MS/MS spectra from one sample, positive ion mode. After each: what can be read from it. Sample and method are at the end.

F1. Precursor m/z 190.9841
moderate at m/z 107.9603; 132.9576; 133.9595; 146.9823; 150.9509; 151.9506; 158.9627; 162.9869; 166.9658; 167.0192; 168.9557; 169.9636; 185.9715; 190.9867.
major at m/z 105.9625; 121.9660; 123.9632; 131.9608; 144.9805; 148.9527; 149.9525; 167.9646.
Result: Likely inorganic or metal-containing ion. Retention time: 14.9 min.

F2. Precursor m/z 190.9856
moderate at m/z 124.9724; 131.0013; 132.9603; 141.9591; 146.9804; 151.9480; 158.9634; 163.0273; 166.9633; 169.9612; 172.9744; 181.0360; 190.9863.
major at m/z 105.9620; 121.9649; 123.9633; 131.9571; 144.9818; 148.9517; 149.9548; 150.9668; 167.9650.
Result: Likely inorganic or metal-containing ion. Retention time: 14.9 min.

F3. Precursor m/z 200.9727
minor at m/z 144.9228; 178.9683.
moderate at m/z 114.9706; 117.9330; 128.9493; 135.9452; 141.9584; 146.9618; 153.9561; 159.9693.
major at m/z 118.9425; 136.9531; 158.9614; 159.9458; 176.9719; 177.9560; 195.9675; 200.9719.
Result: Likely inorganic or metal-containing ion. Retention time: 14.9 min.

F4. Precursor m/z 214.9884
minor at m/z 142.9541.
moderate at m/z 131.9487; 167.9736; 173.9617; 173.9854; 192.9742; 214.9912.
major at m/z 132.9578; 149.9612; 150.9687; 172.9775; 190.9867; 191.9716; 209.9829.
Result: Likely inorganic or metal-containing ion. Retention time: 14.9 min.

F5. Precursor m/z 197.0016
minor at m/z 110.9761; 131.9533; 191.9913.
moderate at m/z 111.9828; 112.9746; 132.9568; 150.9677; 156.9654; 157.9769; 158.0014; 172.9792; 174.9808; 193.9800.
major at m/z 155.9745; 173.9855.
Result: Likely inorganic or metal-containing ion. Retention time: 14.9 min.

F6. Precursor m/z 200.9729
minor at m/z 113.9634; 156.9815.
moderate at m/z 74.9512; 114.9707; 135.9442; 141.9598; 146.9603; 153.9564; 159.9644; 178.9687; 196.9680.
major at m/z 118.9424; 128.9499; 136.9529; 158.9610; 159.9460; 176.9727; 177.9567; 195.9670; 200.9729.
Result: Likely inorganic or metal-containing ion. Retention time: 14.9 min.

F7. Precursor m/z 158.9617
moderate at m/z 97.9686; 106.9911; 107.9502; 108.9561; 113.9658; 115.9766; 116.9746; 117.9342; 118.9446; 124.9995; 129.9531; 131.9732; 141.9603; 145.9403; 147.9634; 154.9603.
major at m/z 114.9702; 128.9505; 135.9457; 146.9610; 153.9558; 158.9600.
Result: Likely inorganic or metal-containing ion. Retention time: 14.9 min.

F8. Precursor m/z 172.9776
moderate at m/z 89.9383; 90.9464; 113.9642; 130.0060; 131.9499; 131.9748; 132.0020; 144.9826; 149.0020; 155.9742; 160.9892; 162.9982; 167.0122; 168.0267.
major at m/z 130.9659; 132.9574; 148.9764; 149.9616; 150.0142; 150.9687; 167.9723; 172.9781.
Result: Likely inorganic or metal-containing ion. Retention time: 14.9 min.

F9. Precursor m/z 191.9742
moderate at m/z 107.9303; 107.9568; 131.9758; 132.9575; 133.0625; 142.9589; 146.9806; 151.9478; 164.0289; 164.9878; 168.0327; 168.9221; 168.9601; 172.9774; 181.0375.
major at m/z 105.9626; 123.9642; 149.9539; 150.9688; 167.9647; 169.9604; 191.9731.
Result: Likely inorganic or metal-containing ion. This scan alone may not settle the call. Retention time: 14.9 min.

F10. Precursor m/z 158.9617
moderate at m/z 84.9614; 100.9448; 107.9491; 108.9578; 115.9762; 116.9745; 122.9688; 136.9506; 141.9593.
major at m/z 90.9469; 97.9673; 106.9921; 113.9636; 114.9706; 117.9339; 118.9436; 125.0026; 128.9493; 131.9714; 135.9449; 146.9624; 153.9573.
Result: Likely inorganic or metal-containing ion. Retention time: 15.0 min.

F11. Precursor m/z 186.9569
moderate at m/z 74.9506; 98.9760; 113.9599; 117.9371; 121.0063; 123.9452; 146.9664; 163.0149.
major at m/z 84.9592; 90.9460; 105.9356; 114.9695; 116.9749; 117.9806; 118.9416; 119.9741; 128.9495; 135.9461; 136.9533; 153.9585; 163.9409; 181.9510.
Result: Likely inorganic or metal-containing ion. Retention time: 15.0 min.

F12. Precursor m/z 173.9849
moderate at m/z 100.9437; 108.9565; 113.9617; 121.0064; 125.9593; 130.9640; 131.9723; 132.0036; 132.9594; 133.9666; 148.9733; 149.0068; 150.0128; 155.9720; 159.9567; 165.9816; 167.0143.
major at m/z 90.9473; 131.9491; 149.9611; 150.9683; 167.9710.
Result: Likely inorganic or metal-containing ion. Retention time: 15.0 min.

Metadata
MS platform: maXis
Study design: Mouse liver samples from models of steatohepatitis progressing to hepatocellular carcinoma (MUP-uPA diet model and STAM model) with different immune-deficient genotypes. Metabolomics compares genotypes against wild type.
Run type: blank
Study: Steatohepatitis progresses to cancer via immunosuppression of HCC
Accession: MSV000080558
